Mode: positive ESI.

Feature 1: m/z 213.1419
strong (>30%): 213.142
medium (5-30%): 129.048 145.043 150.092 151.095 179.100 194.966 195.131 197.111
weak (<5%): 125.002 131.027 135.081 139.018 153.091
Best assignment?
Unknown. Retention time: 5.9 min.

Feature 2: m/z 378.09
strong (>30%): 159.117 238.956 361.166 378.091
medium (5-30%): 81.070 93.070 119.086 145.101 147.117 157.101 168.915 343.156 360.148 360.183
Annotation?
Low-mass fragments fit 159.117 C12H15+, 157.101 C12H13+, 147.117 C11H15+, 145.101 C11H13+, 119.086 C9H11+, 93.070 C7H9+, 81.070 C6H9+. Retention time: 5.9 min.

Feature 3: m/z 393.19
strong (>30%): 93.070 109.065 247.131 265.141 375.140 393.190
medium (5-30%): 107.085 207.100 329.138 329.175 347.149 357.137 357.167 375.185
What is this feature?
Low-mass fragments fit 109.065 C7H9O+, 107.085 C8H11+, 93.070 C7H9+. Retention time: 5.9 min.

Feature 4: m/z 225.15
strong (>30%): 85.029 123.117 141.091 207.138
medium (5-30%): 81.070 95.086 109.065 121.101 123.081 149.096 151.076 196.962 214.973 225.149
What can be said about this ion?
Low-mass fragments fit 149.096 C10H13O+, 141.091 C8H13O2+, 123.117 C9H15+, 123.081 C8H11O+, 121.101 C9H13+, 109.065 C7H9O+, 95.086 C7H11+, 85.029 C4H5O2+, 81.070 C6H9+. Retention time: 5.9 min.

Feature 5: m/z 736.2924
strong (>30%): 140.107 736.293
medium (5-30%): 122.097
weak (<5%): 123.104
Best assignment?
Low-mass fragments fit 140.107 C8H14NO+, 122.097 C8H12N+. Retention time: 5.9 min.

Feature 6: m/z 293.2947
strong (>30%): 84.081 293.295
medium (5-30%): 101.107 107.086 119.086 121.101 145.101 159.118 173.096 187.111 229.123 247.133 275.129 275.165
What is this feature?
Low-mass fragments fit 121.101 C9H13+, 107.086 C8H11+, 101.107 C5H13N2+, 84.081 C5H10N+. Retention time: 6.0 min.

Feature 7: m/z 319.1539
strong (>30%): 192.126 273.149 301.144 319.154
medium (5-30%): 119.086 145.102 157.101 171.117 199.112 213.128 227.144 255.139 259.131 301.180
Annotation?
Low-mass fragments fit 171.117 C13H15+, 157.101 C12H13+, 145.102 C11H13+, 119.086 C9H11+. Retention time: 6.0 min.

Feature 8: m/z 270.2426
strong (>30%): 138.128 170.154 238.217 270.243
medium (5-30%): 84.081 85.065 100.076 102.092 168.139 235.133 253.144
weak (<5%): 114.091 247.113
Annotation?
Low-mass fragments fit 170.154 C10H20NO+, 168.139 C10H18NO+, 138.128 C9H16N+, 102.092 C5H12NO+, 100.076 C5H10NO+, 85.065 C5H9O+, 84.081 C5H10N+. Retention time: 6.0 min.

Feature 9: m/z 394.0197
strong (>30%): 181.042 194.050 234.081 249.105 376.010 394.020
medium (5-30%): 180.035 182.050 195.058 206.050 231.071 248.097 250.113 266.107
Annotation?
No annotation. Retention time: 6.1 min.

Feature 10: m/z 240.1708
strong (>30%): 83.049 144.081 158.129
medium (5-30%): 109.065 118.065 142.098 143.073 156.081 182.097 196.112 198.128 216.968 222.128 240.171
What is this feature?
Low-mass fragments fit 158.129 C7H16N3O+, 142.098 C6H12N3O+, 118.065 C8H8N+, 109.065 C7H9O+, 83.049 C5H7O+. Retention time: 6.1 min.

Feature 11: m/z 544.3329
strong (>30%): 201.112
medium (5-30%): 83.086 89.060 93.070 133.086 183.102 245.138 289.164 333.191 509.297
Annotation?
Low-mass fragments fit 133.086 C6H13O3+, 93.070 C7H9+, 89.060 C4H9O2+, 83.086 C6H11+. Retention time: 6.1 min.

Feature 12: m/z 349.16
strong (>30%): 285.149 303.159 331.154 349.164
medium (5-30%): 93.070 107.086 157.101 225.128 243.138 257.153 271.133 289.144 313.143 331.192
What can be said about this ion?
Reads as calcium adduct ion (CaC14H31NO4S+). Estimated probability 0.56. Retention time: 6.1 min.

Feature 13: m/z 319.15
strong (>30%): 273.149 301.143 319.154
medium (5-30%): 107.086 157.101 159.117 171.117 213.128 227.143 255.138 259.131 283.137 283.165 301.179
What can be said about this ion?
Low-mass fragments fit 159.117 C12H15+, 157.101 C12H13+, 107.086 C8H11+. Retention time: 6.1 min.

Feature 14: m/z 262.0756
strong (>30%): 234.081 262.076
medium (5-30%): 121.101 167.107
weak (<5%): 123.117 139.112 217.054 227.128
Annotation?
Likely metal adduct ion. Estimated probability 0.50. Retention time: 6.1 min.

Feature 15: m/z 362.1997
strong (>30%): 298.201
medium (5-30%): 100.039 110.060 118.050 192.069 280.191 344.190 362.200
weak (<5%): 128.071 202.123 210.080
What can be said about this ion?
Low-mass fragments fit 118.050 C4H8NO3+, 110.060 C6H8NO+, 100.039 C4H6NO2+. Retention time: 6.1 min.

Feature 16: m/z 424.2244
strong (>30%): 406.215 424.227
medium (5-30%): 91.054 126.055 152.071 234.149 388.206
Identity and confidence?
Low-mass fragments fit 152.071 C8H10NO2+, 126.055 C6H8NO2+, 91.054 C7H7+. Retention time: 6.2 min.

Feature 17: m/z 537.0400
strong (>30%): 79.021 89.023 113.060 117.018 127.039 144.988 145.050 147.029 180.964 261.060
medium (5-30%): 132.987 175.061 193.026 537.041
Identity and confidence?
Low-mass fragments fit 127.039 C6H7O3+, 113.060 C6H9O2+, 89.023 C3H5O3+. Retention time: 6.2 min.

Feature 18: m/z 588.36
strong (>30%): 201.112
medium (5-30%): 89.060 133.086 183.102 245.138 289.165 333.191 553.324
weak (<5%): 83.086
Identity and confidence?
Low-mass fragments fit 133.086 C6H13O3+, 89.060 C4H9O2+. Retention time: 6.2 min.

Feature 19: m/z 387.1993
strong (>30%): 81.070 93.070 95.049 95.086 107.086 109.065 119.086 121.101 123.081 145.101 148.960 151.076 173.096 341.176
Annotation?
Low-mass fragments fit 145.101 C11H13+, 123.081 C8H11O+, 121.101 C9H13+, 119.086 C9H11+, 109.065 C7H9O+, 107.086 C8H11+, 95.086 C7H11+, 93.070 C7H9+, 81.070 C6H9+. Retention time: 6.2 min.

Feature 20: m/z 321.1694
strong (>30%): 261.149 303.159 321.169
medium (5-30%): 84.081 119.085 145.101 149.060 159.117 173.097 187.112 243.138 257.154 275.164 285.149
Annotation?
Low-mass fragments fit 159.117 C12H15+, 145.101 C11H13+, 119.085 C9H11+, 84.081 C5H10N+. Retention time: 6.2 min.

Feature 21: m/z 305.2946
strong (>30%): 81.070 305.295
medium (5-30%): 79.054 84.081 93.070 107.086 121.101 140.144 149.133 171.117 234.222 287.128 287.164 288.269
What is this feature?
Low-mass fragments fit 149.133 C11H17+, 140.144 C9H18N+, 121.101 C9H13+, 107.086 C8H11+, 93.070 C7H9+, 84.081 C5H10N+, 81.070 C6H9+, 79.054 C6H7+. Retention time: 6.3 min.

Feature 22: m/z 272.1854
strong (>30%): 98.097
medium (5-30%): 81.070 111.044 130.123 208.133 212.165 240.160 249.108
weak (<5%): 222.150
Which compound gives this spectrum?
Low-mass fragments fit 130.123 C7H16NO+, 111.044 C6H7O2+, 98.097 C6H12N+, 81.070 C6H9+. Retention time: 6.3 min.

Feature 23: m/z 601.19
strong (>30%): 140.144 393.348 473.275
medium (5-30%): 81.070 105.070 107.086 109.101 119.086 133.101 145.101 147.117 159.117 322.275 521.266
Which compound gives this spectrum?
Low-mass fragments fit 159.117 C12H15+, 147.117 C11H15+, 145.101 C11H13+, 140.144 C9H18N+, 133.101 C10H13+, 119.086 C9H11+, 109.101 C8H13+, 107.086 C8H11+, 105.070 C8H9+, 81.070 C6H9+. Retention time: 6.3 min.

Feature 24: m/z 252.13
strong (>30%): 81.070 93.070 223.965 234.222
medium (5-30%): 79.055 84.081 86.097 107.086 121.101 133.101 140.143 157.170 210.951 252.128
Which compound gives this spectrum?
No annotation. Retention time: 6.4 min.

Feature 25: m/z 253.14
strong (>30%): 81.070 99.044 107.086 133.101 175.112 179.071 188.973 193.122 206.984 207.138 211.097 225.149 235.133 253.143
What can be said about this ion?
Low-mass fragments fit 99.044 C5H7O2+, 81.070 C6H9+. Retention time: 6.4 min.

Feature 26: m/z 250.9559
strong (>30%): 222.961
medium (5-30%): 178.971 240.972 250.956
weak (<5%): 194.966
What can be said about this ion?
Likely inorganic or metal-containing ion. Estimated probability 0.80. Retention time: 6.4 min.

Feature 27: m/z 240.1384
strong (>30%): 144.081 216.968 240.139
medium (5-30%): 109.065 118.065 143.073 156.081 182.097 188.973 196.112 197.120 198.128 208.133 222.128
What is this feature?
Low-mass fragments fit 156.081 C11H10N+, 144.081 C10H10N+, 118.065 C8H8N+, 109.065 C7H9O+. Retention time: 6.4 min.

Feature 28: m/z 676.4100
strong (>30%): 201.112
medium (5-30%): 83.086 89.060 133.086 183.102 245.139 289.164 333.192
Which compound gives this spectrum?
Low-mass fragments fit 133.086 C6H13O3+, 89.060 C4H9O2+, 83.086 C6H11+. Retention time: 6.4 min.

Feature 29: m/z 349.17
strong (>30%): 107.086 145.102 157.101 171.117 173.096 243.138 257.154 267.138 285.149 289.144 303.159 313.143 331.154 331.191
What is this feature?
Reads as calcium adduct ion (CaC15H32NO3Cl+). Estimated probability 0.51. Retention time: 6.4 min.

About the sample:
Organism listed for the study: Pseudonitzschia
Mass spectrometer: Q-Exactive
Extract: unfiltered
Material: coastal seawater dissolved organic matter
Setting: coastal seawater site
Study: Pseudonitzschia Metabolomes
